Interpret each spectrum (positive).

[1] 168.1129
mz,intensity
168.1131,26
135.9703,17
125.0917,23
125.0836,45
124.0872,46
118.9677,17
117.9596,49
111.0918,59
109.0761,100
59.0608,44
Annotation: Best ion formula, uncertain: C8H14N3O+. (p = 0.70). RT = 466 s.
Peaks:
  59.0608 C2H7N2+
  109.0761 C6H9N2+
  111.0918 C6H11N2+
  124.0872 C6H10N3+
  168.1131 C8H14N3O+ (precursor)

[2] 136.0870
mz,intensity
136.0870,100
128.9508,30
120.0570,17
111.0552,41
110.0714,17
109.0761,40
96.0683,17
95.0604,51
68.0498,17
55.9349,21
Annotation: Composition C7H10N3+; not identified further. This scan alone may not settle the call. (p = 0.92). RT = 466 s.
Peaks:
  68.0498 C4H6N+
  95.0604 C5H7N2+
  109.0761 C6H9N2+
  110.0714 C5H8N3+
  120.0570 C6H6N3+
  136.0870 C7H10N3+ (precursor)

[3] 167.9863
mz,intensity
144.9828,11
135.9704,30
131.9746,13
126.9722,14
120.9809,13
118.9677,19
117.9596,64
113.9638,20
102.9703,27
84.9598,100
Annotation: Reads as inorganic or metal-containing ion. This scan alone may not settle the call. (p = 0.78). RT = 470 s

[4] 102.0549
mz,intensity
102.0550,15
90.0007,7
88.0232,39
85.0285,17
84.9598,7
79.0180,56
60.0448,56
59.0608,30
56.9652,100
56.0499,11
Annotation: Best ion formula, uncertain: C4H8NO2+. Some main peaks are unassigned, so the spectrum may be mixed. RT = 490 s

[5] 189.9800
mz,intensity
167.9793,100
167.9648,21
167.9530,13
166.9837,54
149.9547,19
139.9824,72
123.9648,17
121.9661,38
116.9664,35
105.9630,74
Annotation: Reads as inorganic or metal-containing ion. (p = 0.80). RT = 524 s

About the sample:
Organism: Mus musculus
Instrument: Q Exactive
Run details: treatment: intermittent hypoxia and hypercapnia; time: age 14.5 weeks; material: feces; medium: high-fat diet; genotype: Ldlr knockout; health: obstructive sleep apnea model; method: RPLC positive mode Q Exactive
Project: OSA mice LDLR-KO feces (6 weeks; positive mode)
